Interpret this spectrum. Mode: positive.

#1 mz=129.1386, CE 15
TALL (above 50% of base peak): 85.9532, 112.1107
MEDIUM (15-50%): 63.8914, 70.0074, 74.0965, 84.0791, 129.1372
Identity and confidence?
Composition C7H17N2+; not identified further. This scan alone may not settle the call. Some main peaks are unassigned, so the spectrum may be mixed. Elutes at 31 s.

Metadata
Instrument: Waters SYNAPT G2-S
